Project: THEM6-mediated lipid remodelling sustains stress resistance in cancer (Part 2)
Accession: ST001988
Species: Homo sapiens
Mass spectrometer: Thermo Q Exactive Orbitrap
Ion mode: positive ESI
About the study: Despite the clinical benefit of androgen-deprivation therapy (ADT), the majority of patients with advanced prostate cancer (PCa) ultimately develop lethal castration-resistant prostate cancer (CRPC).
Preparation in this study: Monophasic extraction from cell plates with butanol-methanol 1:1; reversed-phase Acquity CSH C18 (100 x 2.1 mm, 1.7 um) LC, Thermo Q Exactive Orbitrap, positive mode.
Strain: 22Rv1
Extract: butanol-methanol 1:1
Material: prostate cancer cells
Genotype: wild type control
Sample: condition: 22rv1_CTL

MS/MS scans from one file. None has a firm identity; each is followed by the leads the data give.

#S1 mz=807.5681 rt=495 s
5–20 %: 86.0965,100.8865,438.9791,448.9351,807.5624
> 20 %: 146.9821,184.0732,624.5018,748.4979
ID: Best ion formula, uncertain: C44H82NNaO8P+. What was isolated is the M+1 isotope of that ion.

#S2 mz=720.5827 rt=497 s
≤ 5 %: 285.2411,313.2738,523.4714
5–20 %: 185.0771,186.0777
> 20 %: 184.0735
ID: Likely the lipid PC O-32:1 (C40H80NO7P, [M+H]+). What was isolated is the M+2 isotope of that ion.

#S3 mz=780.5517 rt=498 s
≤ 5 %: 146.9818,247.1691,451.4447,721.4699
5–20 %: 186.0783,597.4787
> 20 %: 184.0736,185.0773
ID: Best ion formula, uncertain: C42H80NNaO8P+. Likely class: Glycerophospholipids. Another ion of the same compound would help confirm this.

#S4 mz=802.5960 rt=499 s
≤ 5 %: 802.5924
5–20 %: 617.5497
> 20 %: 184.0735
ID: Assigned ions: 617.5497 C40H73O4+, 184.0735 C5H15NO4P+. Ion C44H85NO9P+, likely [M+H]+ of C44H84NO9P; structure open. Likely class: Glycerophospholipids.

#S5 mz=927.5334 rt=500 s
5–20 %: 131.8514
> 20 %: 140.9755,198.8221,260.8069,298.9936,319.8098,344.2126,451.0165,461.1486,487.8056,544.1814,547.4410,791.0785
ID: Tentatively the lipid PI 38:3 (C47H85O13P, [M+K]+). Another ion of the same compound would help confirm this.

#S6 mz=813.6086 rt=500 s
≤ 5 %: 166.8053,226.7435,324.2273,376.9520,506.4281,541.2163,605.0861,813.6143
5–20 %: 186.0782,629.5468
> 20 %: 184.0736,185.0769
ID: Best ion formula, uncertain: C45H86N2O8P+. Another ion of the same compound would help confirm this.

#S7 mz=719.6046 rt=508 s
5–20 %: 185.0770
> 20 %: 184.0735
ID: Ion C40H84N2O6P+, likely [M+H]+ of C40H83N2O6P; structure open.

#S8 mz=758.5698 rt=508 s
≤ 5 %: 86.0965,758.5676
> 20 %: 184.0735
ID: Ion C42H81NO8P+, likely [M+H]+ of C42H80NO8P; structure open.

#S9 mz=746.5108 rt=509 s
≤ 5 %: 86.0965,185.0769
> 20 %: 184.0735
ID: Composition C41H74NNaO7P+; not identified further. Likely class: Glycerophospholipids. Another ion of the same compound would help confirm this.

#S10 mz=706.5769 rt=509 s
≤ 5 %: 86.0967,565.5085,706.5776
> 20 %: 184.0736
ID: Ion C39H81NO7P+, likely [M+H]+ of C39H80NO7P; structure open. Likely class: Glycerophospholipids.

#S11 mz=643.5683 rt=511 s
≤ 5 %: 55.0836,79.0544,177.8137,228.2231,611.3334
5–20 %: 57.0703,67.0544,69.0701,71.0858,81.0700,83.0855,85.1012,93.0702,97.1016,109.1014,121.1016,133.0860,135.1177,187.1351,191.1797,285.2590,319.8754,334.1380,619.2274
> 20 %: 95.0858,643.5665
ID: Best ion formula, uncertain: C42H75O4+.

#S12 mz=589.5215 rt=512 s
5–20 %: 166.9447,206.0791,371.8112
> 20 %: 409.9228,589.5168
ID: Likely inorganic or metal-containing ion.

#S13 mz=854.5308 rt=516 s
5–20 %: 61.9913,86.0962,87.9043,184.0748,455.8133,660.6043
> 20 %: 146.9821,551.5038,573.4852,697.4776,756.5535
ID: Losses from the precursor: H3PO4 to 756.5535. Best ion formula, uncertain: C44H82KNO10P+. Another ion of the same compound would help confirm this.

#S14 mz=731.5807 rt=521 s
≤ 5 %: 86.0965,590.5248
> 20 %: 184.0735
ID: Best ion formula, uncertain: C41H81NO7P+.

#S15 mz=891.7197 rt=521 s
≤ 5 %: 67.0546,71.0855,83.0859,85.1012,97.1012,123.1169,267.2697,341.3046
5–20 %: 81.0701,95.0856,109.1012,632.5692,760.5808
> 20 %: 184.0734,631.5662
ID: By mass alone: 109.1012 C8H13+, 95.0856 C7H11+, 81.0701 C6H9+.

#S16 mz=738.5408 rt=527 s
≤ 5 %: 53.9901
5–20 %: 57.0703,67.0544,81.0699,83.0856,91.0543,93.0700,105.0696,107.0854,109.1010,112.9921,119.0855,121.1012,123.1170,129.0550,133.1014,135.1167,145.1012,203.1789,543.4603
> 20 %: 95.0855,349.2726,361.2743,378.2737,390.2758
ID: By mass alone: 107.0854 C8H11+, 95.0855 C7H11+, 81.0699 C6H9+.
